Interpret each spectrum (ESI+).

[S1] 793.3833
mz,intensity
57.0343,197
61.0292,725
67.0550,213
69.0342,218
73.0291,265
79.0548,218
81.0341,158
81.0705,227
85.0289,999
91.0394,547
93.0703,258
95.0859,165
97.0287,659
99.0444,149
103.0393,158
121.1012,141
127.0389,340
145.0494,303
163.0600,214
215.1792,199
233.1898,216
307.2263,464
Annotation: Fragments with one fitting formula: 127.0389 C6H7O3+, 121.1012 C9H13+, 103.0393 C4H7O3+, 99.0444 C5H7O2+, 97.0287 C5H5O2+, 95.0859 C7H11+, 93.0703 C7H9+, 91.0394 C3H7O3+, 85.0289 C4H5O2+, 81.0705 C6H9+, 81.0341 C5H5O+, 79.0548 C6H7+, 73.0291 C3H5O2+, 69.0342 C4H5O+, 67.0550 C5H7+, 61.0292 C2H5O2+. Collision energy 27.5.

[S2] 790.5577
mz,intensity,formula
60.0815,60,C3H10N+
71.0736,31,
86.0969,311,C5H12N+
98.9844,31,
104.1072,28,
124.9998,204,C2H6O4P+
184.0731,999,C5H15NO4P+
790.5579,45,C42H81NO10P+ precursor
Annotation: Tentatively the lipid PC 34:2;O2 (C42H80NO10P, [M+H]+). Collision energy 27.5.

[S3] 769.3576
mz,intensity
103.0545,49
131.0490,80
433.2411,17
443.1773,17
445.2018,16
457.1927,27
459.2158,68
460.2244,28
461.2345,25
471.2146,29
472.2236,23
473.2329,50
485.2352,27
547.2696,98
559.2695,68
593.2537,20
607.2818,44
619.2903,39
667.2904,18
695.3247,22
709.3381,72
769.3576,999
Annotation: Mass differences fit C2H4O2 to 709.3381. Fragments with one fitting formula: 103.0545 C8H7+. Collision energy 27.5.

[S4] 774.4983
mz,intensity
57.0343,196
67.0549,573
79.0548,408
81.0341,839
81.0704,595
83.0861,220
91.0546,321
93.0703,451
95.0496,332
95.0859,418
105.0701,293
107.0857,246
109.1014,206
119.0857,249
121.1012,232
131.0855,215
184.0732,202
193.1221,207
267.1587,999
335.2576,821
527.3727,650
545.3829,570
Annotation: Fragments with one fitting formula: 131.0855 C10H11+, 121.1012 C9H13+, 119.0857 C9H11+, 109.1014 C8H13+, 107.0857 C8H11+, 105.0701 C8H9+, 95.0859 C7H11+, 95.0496 C6H7O+, 93.0703 C7H9+, 91.0546 C7H7+, 83.0861 C6H11+, 81.0704 C6H9+, 81.0341 C5H5O+, 79.0548 C6H7+, 67.0549 C5H7+. Possible markers: 91.0546 (benzyl or tropylium). Collision energy 27.5.

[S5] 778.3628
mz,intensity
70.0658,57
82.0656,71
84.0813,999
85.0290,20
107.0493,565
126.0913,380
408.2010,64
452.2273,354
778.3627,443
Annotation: Fragments with one fitting formula: 126.0913 C7H12NO+, 107.0493 C7H7O+, 84.0813 C5H10N+, 82.0656 C5H8N+, 70.0658 C4H8N+. Possible markers: 84.0813 (lysine or pipecolate immonium). Collision energy 27.5.

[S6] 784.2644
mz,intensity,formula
69.0341,23,
70.0659,30,
84.0448,24,
85.0289,51,C4H5O2+
86.0969,100,
91.0546,29,
132.1017,36,
175.0754,27,
185.0598,36,
188.0465,171,C11H8O3+•
203.0700,538,C12H11O3+
205.0858,32,
215.1390,24,
231.0649,681,C13H11O4+
243.1333,22,
249.0755,999,C13H13O5+
250.0784,25,
411.1281,110,C19H23O10+
Annotation: Tentative composition C35H46NO19+. Collision energy 27.5.

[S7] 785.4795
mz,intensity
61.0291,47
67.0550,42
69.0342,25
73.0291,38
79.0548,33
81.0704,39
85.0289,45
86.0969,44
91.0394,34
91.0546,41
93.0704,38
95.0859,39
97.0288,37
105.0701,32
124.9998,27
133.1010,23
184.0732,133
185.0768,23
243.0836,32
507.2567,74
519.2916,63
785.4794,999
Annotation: Fragments with one fitting formula: 133.1010 C10H13+, 105.0701 C8H9+, 97.0288 C5H5O2+, 95.0859 C7H11+, 93.0704 C7H9+, 91.0546 C7H7+, 91.0394 C3H7O3+, 86.0969 C5H12N+, 85.0289 C4H5O2+, 81.0704 C6H9+, 79.0548 C6H7+, 73.0291 C3H5O2+, 69.0342 C4H5O+, 67.0550 C5H7+, 61.0291 C2H5O2+. Possible markers: 91.0546 (benzyl or tropylium). Collision energy 27.5.

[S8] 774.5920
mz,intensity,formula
57.0706,343,C4H9+
69.0705,46,C5H9+
71.0862,306,C5H11+
73.0654,115,C4H9O+
83.0860,57,C6H11+
85.1016,177,C6H13+
87.0445,106,C4H7O2+
89.0601,999,C4H9O2+
97.1015,67,C7H13+
107.0703,42,C4H11O3+
111.1169,34,
117.0910,109,C6H13O2+
130.0861,47,
131.0701,34,
133.0857,545,C6H13O3+
177.1119,247,C8H17O4+
184.0729,38,
221.1380,43,C10H21O5+
299.2933,80,
343.3208,57,C21H43O3+
757.5687,44,C39H81O13+ loss of NH3
774.5905,72,C39H84NO13+ precursor
Annotation: Ion C39H84NO13+, likely [M+NH4]+ of C39H80O13; structure open. Collision energy 27.5.
Possible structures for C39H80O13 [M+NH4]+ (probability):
- CCCCCCCCCCCCCCCOCCOCCOCCOCCOCCOCCOCCOCCOCCOCCOCCOCCO: 0.08
- CCCCCCCCCCCCCOCC(C)OCC(C)OCCOCCOCCOCCOCCOCCOCCOCCOCCOCCO (in silico): 0.03
- CCCCCCCCCCCCOCC(C)OCC(C)OCC(C)OCCOCCOCCOCCOCCOCCOCCOCCOCCO (in silico): 0.03
- none of these: 0.86

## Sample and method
Organism listed for the study: Coriandrum sativum
Acquired on: Q Exactive
Study: Reference metabolome of Coriandrum sativum, several tissues, redundant spectra removed
